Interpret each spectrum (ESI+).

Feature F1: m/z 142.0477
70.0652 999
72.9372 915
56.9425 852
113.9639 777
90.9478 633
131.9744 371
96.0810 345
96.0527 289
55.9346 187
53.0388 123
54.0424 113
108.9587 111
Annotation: Best ion formula, uncertain: C4H9NNaO3+. Some main peaks are unassigned, so the spectrum may be mixed. It comes off at 493 s. CE 57.

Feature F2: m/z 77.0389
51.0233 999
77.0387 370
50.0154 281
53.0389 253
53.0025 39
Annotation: Ion formula C6H5+; adduct and structure open. May be an in-source fragment. (p = 0.91). It comes off at 495 s. CE 57.
Peak formulas, by exact mass: 50.0154 C4H2+•; 51.0233 C4H3+; 77.0387 precursor

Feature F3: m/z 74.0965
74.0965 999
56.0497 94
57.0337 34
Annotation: Ion formula C4H12N+; adduct and structure open. It comes off at 497 s. CE 57.

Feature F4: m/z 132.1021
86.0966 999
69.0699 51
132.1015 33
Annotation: Tentatively Isoleucine, CCC(C)C(N)C(=O)O or a related isomer (C6H13NO2, [M+H]+). (p = 0.53). It comes off at 496 s. CE 57.
Peak formulas, by exact mass: 69.0699 C5H9+; 86.0966 C5H12N+; 132.1015 precursor
Chance of each structure for C6H13NO2 [M+H]+: Isoleucine, CCC(C)C(N)C(=O)O, p=0.53; Leucine, CC(C)CC(N)C(=O)O, p=0.09; Norleucine, CCCCC(N)C(=O)O, p=0.03; other, p=0.35

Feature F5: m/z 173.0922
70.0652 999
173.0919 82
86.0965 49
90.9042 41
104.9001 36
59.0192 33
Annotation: Tentatively H-pro-gly-oh, O=C(O)CNC(=O)C1CCCN1 or a related isomer (C7H12N2O3, [M+H]+). (p = 0.62). It comes off at 493 s. CE 57.
Peak formulas, by exact mass: 70.0652 C4H8N+; 86.0965 C5H12N+; 173.0919 precursor
Chance of each structure for C7H12N2O3 [M+H]+: H-pro-gly-oh, O=C(O)CNC(=O)C1CCCN1, p=0.62; other, p=0.38

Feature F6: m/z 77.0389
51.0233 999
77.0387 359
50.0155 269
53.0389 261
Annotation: Best ion formula, uncertain: C6H5+. May be an in-source fragment. (p = 0.67). It comes off at 490 s. CE 57.
Peak formulas, by exact mass: 50.0155 C4H2+•; 51.0233 C4H3+; 77.0387 precursor

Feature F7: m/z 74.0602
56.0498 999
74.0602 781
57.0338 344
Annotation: C3H8NO+; most likely C3H7NO as [M+H]+. No structure assigned. (p = 0.92) The spectrum may be mixed. It comes off at 491 s. CE 57.
Peak formulas, by exact mass: 56.0498 C3H6N+; 57.0338 C3H5O+; 74.0602 precursor
Chance of each structure for C3H7NO [M+H]+: Aminoacetone, CC(=O)CN, p=0.32; other, p=0.68

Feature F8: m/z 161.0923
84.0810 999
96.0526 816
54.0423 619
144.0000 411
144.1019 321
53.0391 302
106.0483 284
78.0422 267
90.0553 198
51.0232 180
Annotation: By mass alone: 90.0553 C3H8NO2+, 84.0810 C5H10N+, 53.0391 C4H5+, 51.0232 C4H3+. Commonly read as 84.0810 (lysine or pipecolate immonium), though other structures fit. Formula: undetermined. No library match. It comes off at 496 s. CE 57.

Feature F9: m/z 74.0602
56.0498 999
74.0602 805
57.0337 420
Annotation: C3H8NO+; most likely C3H7NO as [M+H]+. No structure assigned. (p = 0.89) The spectrum may be mixed. It comes off at 495 s. CE 57.
Peak formulas, by exact mass: 56.0498 C3H6N+; 57.0337 C3H5O+; 74.0602 precursor
Chance of each structure for C3H7NO [M+H]+: Aminoacetone, CC(=O)CN, p=0.19; Propanamide, CCC(N)=O, p=0.09; 2-aminoprop-2-en-1-ol, C=C(N)CO, p=0.03; other, p=0.69

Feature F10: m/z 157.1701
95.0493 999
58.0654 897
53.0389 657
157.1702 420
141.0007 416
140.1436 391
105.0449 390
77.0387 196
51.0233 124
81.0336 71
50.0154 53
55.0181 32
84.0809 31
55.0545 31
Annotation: C9H21N2+; most likely C9H20N2 as [M+H]+. No structure assigned. (p = 0.77). It comes off at 497 s. CE 57.
Peak formulas, by exact mass: 51.0233 C4H3+; 53.0389 C4H5+; 58.0654 C3H8N+; 140.1436 C9H18N+; 157.1702 precursor
Chance of each structure for C9H20N2 [M+H]+: N'-hex-5-enylpropane-1,3-diamine, C=CCCCCNCCCN, p=0.15; 4-Amino-2,2,6,6-tetramethylpyridine, CC1(C)CC(N)CC(C)(C)N1, p=0.05; N'-cyclohexylpropane-1,3-diamine, NCCCNC1CCCCC1, p=0.04; other, p=0.76

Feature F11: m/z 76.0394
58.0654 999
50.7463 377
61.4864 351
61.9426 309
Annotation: Best ion formula, uncertain: C2H6NO2+. This scan alone may not settle the call. Some main peaks are unassigned, so the spectrum may be mixed. It comes off at 498 s. CE 57.

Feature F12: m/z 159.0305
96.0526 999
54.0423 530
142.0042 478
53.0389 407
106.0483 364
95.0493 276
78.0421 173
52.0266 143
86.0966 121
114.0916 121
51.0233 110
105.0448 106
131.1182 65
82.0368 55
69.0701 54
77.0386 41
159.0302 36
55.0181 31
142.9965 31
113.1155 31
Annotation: Ion formula C6H8NO2S+; adduct and structure open. The selected precursor is its M+1 isotope peak. It comes off at 488 s. CE 57.

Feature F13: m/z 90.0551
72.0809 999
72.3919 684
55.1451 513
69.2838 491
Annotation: Ion formula C3H8NO2+; adduct and structure open. This scan alone may not settle the call. Some main peaks are unassigned, so the spectrum may be mixed. It comes off at 495 s. CE 57.

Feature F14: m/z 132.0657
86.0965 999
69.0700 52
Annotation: Ion formula C5H10NO3+; adduct and structure open. This scan alone may not settle the call. Some main peaks are unassigned, so the spectrum may be mixed. The spectrum may be mixed. It comes off at 489 s. CE 57.

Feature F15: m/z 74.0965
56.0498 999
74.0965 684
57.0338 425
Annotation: Ion formula C4H12N+; adduct and structure open. This scan alone may not settle the call. Some main peaks are unassigned, so the spectrum may be mixed. The spectrum may be mixed. It comes off at 492 s. CE 57.

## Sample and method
Organism listed for the study: Eggerthella lenta
Instrument: Thermo Q Exactive HF hybrid Orbitrap
Run details: material: Bacterial culture supernatant; sample: HR_2243_TP3i_1; strain: 2243
Data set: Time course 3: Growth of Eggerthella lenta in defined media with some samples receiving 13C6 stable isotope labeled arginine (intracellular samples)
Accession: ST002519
